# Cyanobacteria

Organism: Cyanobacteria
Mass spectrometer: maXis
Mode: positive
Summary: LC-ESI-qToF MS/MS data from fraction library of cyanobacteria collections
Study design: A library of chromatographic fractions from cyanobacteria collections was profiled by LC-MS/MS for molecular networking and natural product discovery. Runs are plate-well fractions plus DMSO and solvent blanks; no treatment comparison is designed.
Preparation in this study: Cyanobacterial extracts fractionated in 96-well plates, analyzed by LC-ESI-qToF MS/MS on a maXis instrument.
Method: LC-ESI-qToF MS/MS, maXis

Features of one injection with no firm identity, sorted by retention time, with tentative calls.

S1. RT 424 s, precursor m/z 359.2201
# LARGE [30-100%]
231.136, 272.175
# MEDIUM [10-30%]
191.068 [C9H12NaO3+ (C11H20O lost)], 273.178, 359.220 [precursor]
# SMALL [0-10%]
192.113, 232.138, 271.168, 289.176 [C16H26NaO3+ (C4H6O lost)], 357.204
ID: Tentative composition C20H32NaO4+. This ion alone may not settle the call. Confidence 0.72.

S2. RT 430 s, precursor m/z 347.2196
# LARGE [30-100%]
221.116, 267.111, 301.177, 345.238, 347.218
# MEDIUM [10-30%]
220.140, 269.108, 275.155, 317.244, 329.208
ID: Tentative composition C21H31O4+. This scan alone may not settle the call. Much of the strong signal is not assigned to this ion.

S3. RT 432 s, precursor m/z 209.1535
# LARGE [30-100%]
121.102 [C9H13+ (C4H8O2 lost)], 135.115 [C10H15+ (C3H6O2 lost)], 136.120, 163.111 [C11H15O+ (C2H6O lost)]
# MEDIUM [10-30%]
134.049, 164.117, 165.127 [C11H17O+ (C2H4O lost)], 179.089, 197.101, 209.157
ID: Tentative composition C13H21O2+. Confidence 0.81.
Candidates for C13H20O2 [M+H]+, with the chance of each: Carvyl propionate, C=C(C)C1CC=C(C)C(OC(=O)CC)C1: 19%; ethyl 2-(cyclohexen-1-yl)pent-2-enoate, CCC=C(C(=O)OCC)C1=CCCCC1: 3%; something else: 78%

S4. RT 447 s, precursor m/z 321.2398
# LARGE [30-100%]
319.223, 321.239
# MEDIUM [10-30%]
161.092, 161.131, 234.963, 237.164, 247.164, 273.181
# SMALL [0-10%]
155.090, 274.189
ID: Tentative composition C20H33O3+. This scan alone may not settle the call.

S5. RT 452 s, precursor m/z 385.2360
# LARGE [30-100%]
257.151, 298.190, 385.235 [precursor]
# MEDIUM [10-30%]
299.192, 315.192, 339.192 [C20H28NaO3+ (C2H6O lost)]
# SMALL [0-10%]
218.127, 258.155, 297.181 [C18H26NaO2+ (C4H8O2 lost)], 367.226 [C22H32NaO3+ (H2O lost)]
ID: Tentative composition C22H34NaO4+. This scan alone may not settle the call. Confidence 0.72.

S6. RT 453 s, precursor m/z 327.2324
# LARGE [30-100%]
133.101 [C10H13+ (C12H18O2 lost)], 145.102 [C11H13+ (C11H18O2 lost)], 157.101 [C12H13+ (C10H18O2 lost)], 167.087 [C13H11+ (C9H20O2 lost)], 171.115 [C13H15+ (C9H16O2 lost)], 185.131 [C14H17+ (C8H14O2 lost)], 239.177 [C18H23+ (C4H8O2 lost)], 263.179 [C20H23+ (C2H8O2 lost)], 281.190 [C20H25O+ (C2H6O lost)], 327.232 [precursor]
ID: Tentative composition C22H31O2+. Confidence 0.86.

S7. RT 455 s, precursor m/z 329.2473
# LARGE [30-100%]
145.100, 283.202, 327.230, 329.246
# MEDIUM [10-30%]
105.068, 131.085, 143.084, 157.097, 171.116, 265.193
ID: Tentative composition C22H33O2+.

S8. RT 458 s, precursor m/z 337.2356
# LARGE [30-100%]
149.093, 263.162 [C16H23O3+ (C4H10O lost)], 275.199 [C18H27O2+ (C2H6O2 lost)], 303.233, 337.234 [precursor]
# MEDIUM [10-30%]
105.070 [C8H9+], 159.118 [C12H15+ (C8H18O4 lost)], 222.155, 235.166, 239.179 [C18H23+ (C2H10O4 lost)]
ID: Tentative composition C20H33O4+. Confidence 0.66.
